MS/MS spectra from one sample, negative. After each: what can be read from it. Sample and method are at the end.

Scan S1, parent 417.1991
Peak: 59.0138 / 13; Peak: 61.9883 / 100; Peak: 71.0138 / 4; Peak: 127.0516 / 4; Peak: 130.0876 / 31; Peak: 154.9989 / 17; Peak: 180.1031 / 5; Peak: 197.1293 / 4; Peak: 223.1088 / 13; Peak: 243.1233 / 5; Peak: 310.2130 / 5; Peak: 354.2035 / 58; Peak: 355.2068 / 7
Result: Small ions: 130.0876 C6H12NO2-, 59.0138 C2H3O2-. Tentative formulas, best first: C17H29N4O8- 0.29. Energy setting: 27.5.

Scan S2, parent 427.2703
Peak: 59.0138 / 100 "C2H3O2-"; Peak: 61.9883 / 12
Result: Tentative composition C23H39O7-. Energy setting: 27.5.

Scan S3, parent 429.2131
Peak: 59.0138 / 100 "C2H3O2-"; Peak: 71.0139 / 14 "C3H3O2-"; Peak: 73.0295 / 7 "C3H5O2-"; Peak: 85.0295 / 5 "C4H5O2-"; Peak: 89.0245 / 8 "C3H5O3-"; Peak: 101.0246 / 10 "C4H5O3-"; Peak: 113.0247 / 8 "C5H5O3-"; Peak: 161.0459 / 3; Peak: 187.1129 / 4; Peak: 223.1341 / 15 "C13H19O3-"; Peak: 225.1498 / 3; Peak: 267.1236 / 18 "C14H19O5-"
Result: Likely formula C21H34O9 ([M-H]-, ion C21H33O9-). Energy setting: 27.5.

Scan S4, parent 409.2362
Peak: 78.9591 / 69 "O3P-"; Peak: 96.9697 / 6 "H2O4P-"; Peak: 152.9960 / 100 "C3H6O5P-"; Peak: 409.2362 / 18 "C19H38O7P- (precursor)"
Result: Probably LPA 16:0, C19H39O7P, as [M-H]-. Energy setting: 27.5.

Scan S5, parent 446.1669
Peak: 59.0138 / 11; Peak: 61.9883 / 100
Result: Small ions: 59.0138 C2H3O2-. Tentative formulas, best first: C19H28NO11- 0.86. Energy setting: 27.5.

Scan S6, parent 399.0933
Peak: 57.0345 / 15 "C3H5O-"; Peak: 59.0138 / 20 "C2H3O2-"; Peak: 69.9094 / 4; Peak: 71.0138 / 15 "C3H3O2-"; Peak: 75.0088 / 3; Peak: 83.0139 / 10 "C4H3O2-"; Peak: 85.0296 / 81 "C4H5O2-"; Peak: 89.0245 / 7 "C3H5O3-"; Peak: 97.0659 / 3; Peak: 101.0245 / 10 "C4H5O3-"; Peak: 111.0090 / 31 "C5H3O3-"; Peak: 129.0196 / 29 "C5H5O4-"; Peak: 134.0377 / 9; Peak: 135.0303 / 3; Peak: 160.0894 / 11 "C11H12O-•"; Peak: 175.1129 / 18 "C12H15O-"; Peak: 193.0508 / 3; Peak: 205.0355 / 34 "C7H9O7-"; Peak: 219.1026 / 26 "C13H15O3-"; Peak: 223.0459 / 100 "C7H11O8-"; Peak: 224.0495 / 4
Result: [M-H]- of C17H20O11; a weak lead is COc1cc(C=CC(=O)OC(C(=O)O)C(O)C(OC)C(O)C(=O)O)ccc1O or something close to it. Energy setting: 27.5.
Structure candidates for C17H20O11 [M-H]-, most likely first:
COc1cc(C=CC(=O)OC(C(=O)O)C(O)C(OC)C(O)C(=O)O)ccc1O: 23%
not listed: 77%

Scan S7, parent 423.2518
Peak: 78.9591 / 13 "O3P-"; Peak: 110.9855 / 9 "CH4O4P-"; Peak: 167.0117 / 12 "C4H8O5P-"; Peak: 255.2329 / 100 "C16H31O2-"; Peak: 256.2363 / 10; Peak: 423.2518 / 22 "C20H40O7P- (precursor)"
Result: [M-H]- of C20H41O7P; a weak lead is CCCCCCCCCCCCCCCC(=O)OCC(O)COP(=O)(O)OC or something close to it. Energy setting: 27.5.
Structure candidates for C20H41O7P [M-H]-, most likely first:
CCCCCCCCCCCCCCCC(=O)OCC(O)COP(=O)(O)OC: 56%
CCCCCCCCCCCCCCCC(=O)OC(CO)COP(=O)(O)OC (in silico): 4%
(2-methoxy-3-phosphonooxypropyl) hexadecanoate, CCCCCCCCCCCCCCCC(=O)OCC(COP(=O)(O)O)OC: 4%
not listed: 36%

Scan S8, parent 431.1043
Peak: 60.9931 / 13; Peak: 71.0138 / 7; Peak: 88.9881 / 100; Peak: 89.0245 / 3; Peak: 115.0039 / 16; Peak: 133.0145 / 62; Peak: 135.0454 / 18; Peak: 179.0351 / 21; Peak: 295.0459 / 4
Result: Tentative formulas, best first: C14H23O15- 0.76; C15H19N4O11- 0.10; C18H25O8P2- 0.09. If C14H23O15-: fragment formulas: 179.0351 C9H7O4-, 135.0454 C8H7O2-, 133.0145 C4H5O5-, 115.0039 C4H3O4-, 88.9881 C2HO4-, 71.0138 C3H3O2-, 60.9931 CHO3-. Energy setting: 27.5.

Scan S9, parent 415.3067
Peak: 59.0138 / 100 "C2H3O2-"
Result: Likely formula C23H44O6 ([M-H]-, ion C23H43O6-). Energy setting: 27.5.

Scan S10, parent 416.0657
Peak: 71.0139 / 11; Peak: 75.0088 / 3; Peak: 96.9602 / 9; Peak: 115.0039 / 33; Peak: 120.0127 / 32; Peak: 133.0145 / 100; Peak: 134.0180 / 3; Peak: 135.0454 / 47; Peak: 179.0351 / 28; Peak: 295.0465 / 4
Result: Tentative formulas, best first: C16H18NO10S- 0.61. The first would be C16H19NO10S as [M-H]-. If C16H18NO10S-: fragment formulas: 295.0465 C13H11O8-, 179.0351 C9H7O4-, 135.0454 C8H7O2-, 133.0145 C4H5O5-, 120.0127 C3H6NO2S-, 115.0039 C4H3O4-, 96.9602 HO4S-, 71.0139 C3H3O2-. Energy setting: 27.5.

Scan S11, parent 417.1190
Peak: 59.0138 / 100 "C2H3O2-"; Peak: 71.0138 / 44 "C3H3O2-"; Peak: 72.9931 / 4 "C2HO3-"; Peak: 73.0296 / 10 "C3H5O2-"; Peak: 85.0296 / 3; Peak: 89.0244 / 5 "C3H5O3-"; Peak: 93.0348 / 4 "C6H5O-"; Peak: 101.0246 / 9 "C4H5O3-"; Peak: 113.0246 / 4; Peak: 115.0039 / 48 "C4H3O4-"; Peak: 133.0145 / 85 "C4H5O5-"; Peak: 149.0612 / 11 "C9H9O2-"; Peak: 151.1134 / 5 "C10H15O-"; Peak: 182.0738 / 11 "C13H10O-•"; Peak: 195.1027 / 12 "C11H15O3-"; Peak: 197.0973 / 90 "C14H13O-"; Peak: 198.1005 / 9; Peak: 211.1131 / 16 "C15H15O-"; Peak: 227.1078 / 6 "C15H15O2-"; Peak: 245.1182 / 9 "C15H17O3-"; Peak: 257.1182 / 26 "C16H17O3-"; Peak: 301.1081 / 32 "C17H17O5-"; Peak: 302.1113 / 4
Result: Likely formula C21H22O9 ([M-H]-, ion C21H21O9-). Energy setting: 27.5.
Structure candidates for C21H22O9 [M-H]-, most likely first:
Fenoprofen glucuronide, CC(C(=O)OC1OC(C(=O)O)C(O)C(O)C1O)c1cccc(Oc2ccccc2)c1: 10%
not listed: 90%

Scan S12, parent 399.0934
Peak: 55.0188 / 4 "C3H3O-"; Peak: 57.0345 / 20 "C3H5O-"; Peak: 59.0138 / 8 "C2H3O2-"; Peak: 70.0232 / 4; Peak: 71.0138 / 11 "C3H3O2-"; Peak: 83.0140 / 11 "C4H3O2-"; Peak: 85.0296 / 100 "C4H5O2-"; Peak: 89.0245 / 4; Peak: 101.0245 / 7 "C4H5O3-"; Peak: 111.0090 / 30 "C5H3O3-"; Peak: 129.0196 / 46 "C5H5O4-"; Peak: 134.0375 / 11 "C8H6O2-•"; Peak: 160.0893 / 4; Peak: 175.1130 / 9 "C12H15O-"; Peak: 193.0509 / 7 "C10H9O4-"; Peak: 205.0355 / 32 "C7H9O7-"; Peak: 219.1025 / 12 "C13H15O3-"; Peak: 223.0460 / 28 "C7H11O8-"
Result: [M-H]- of C17H20O11; a weak lead is COc1cc(C=CC(=O)OC(C(=O)O)C(O)C(OC)C(O)C(=O)O)ccc1O or something close to it. Energy setting: 27.5.
Structure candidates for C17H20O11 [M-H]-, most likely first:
COc1cc(C=CC(=O)OC(C(=O)O)C(O)C(OC)C(O)C(=O)O)ccc1O: 23%
not listed: 77%

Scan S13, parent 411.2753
Peak: 59.0138 / 100 "C2H3O2-"
Result: Tentative composition C23H39O6-. Energy setting: 27.5.

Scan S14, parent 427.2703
Peak: 59.0138 / 100 "C2H3O2-"; Peak: 61.9883 / 4
Result: Tentative composition C23H39O7-. Energy setting: 27.5.

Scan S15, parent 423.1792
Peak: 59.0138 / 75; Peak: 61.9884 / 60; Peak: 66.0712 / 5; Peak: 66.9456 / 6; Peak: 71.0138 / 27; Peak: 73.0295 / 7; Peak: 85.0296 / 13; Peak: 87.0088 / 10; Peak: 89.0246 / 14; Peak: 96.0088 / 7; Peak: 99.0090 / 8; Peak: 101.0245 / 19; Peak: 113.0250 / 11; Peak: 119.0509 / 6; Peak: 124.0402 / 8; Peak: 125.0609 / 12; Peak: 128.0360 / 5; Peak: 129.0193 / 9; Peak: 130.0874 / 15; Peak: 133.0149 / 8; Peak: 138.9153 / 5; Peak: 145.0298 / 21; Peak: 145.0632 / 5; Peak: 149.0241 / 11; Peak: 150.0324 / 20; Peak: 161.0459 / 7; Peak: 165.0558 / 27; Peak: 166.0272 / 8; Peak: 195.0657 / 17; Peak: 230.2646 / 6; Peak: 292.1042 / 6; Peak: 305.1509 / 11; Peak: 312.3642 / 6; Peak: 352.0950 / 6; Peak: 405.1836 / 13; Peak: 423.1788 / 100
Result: Small ions: 128.0360 C5H6NO3-, 113.0250 C5H5O3-, 101.0245 C4H5O3-, 99.0090 C4H3O3-, 96.0088 C4H2NO2-, 89.0246 C3H5O3-, 87.0088 C3H3O3-, 85.0296 C4H5O2-, 73.0295 C3H5O2-, 71.0138 C3H3O2-, 59.0138 C2H3O2-. Often a marker: 113.0250 (hexuronic acid or hexose fragment), 89.0246 (lactate); isomers are possible. Tentative formulas, best first: C17H31N2O8S- 0.15. Energy setting: 27.5.

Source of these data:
Species named by the depositors: Carica papaya
Mass spectrometer: Q Exactive
Dataset: Reference metabolome of Carica papaya, several tissues, redundant spectra removed
